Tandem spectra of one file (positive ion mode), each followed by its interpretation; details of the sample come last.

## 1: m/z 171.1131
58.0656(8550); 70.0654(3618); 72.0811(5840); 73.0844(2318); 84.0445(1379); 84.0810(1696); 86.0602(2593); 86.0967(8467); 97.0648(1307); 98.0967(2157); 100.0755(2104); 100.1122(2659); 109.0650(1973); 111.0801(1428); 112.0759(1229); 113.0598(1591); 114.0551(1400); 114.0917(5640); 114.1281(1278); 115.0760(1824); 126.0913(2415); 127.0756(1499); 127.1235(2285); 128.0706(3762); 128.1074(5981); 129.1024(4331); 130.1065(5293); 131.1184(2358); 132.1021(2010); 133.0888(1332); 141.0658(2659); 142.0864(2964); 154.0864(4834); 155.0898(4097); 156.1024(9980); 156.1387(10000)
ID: Ion C8H15N2O2+, likely [M+H]+ of C8H14N2O2; structure open. Estimated probability 0.81. tR 0.7 min.
Fragment ions: 58.0656 C3H8N+; 70.0654 C4H8N+; 72.0811 C4H10N+ (C4H5NO2 lost); 84.0445 C4H6NO+ (C4H9NO lost); 84.0810 C5H10N+ (C3H5NO2 lost); 86.0602 C4H8NO+ (C4H7NO lost); 86.0967 C5H12N+ (C3H3NO2 lost); 97.0648 C6H9O+ (C2H6N2O lost); 98.0967 C6H12N+ (C2H3NO2 lost); 100.0755 C5H10NO+ (C3H5NO lost); 100.1122 C6H14N+ (C2HNO2 lost); 109.0650 C7H9O+ (CH6N2O lost); 111.0801 C7H11O+ (CH4N2O lost); 112.0759 C6H10NO+ (C2H5NO lost); 113.0598 C6H9O2+ (C2H6N2 lost); 114.0551 C5H8NO2+ (C3H7N lost); 114.0917 C6H12NO+ (C2H3NO lost); 115.0760 C6H11O2+ (C2H4N2 lost); 126.0913 C7H12NO+ (CH3NO lost); 127.0756 C7H11O2+ (CH4N2 lost); 127.1235 C7H15N2+ (CO2 lost); 128.0706 C6H10NO2+ (C2H5N lost); 128.1074 C7H14NO+ (HNCO lost); 129.1024 C6H13N2O+ (C2H2O lost); 132.1021 C6H14NO2+ (C2HN lost); 141.0658 C6H9N2O2+ (C2H6 lost); 142.0864 C7H12NO2+ (CH3N lost); 154.0864 C8H12NO2+ (NH3 lost)

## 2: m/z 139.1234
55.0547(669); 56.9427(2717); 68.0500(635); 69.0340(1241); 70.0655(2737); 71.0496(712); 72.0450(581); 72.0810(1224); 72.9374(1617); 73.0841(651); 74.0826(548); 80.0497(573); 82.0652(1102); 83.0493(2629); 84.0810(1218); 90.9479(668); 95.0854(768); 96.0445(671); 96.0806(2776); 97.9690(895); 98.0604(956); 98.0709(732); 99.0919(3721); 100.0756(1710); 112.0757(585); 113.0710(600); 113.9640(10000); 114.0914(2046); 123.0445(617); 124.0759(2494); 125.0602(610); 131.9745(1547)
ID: Ion formula C8H15N2+; adduct and structure open. This scan alone may not settle the call. Much of the strong signal is not assigned to this ion. tR 0.7 min.

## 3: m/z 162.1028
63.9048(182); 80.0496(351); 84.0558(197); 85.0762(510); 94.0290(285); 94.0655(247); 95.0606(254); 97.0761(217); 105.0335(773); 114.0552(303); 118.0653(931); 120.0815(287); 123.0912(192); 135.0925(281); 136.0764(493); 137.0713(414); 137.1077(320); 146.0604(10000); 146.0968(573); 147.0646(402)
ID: Ion formula C9H12N3+; adduct and structure open. This scan alone may not settle the call. Much of the strong signal is not assigned to this ion. tR 0.7 min.

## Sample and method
Sample origin: Homo sapiens
Mass spectrometer: Q Exactive
Run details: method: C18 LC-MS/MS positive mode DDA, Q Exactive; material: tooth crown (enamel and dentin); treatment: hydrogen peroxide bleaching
Data set: phase 3 300 human teeth samples
Accession: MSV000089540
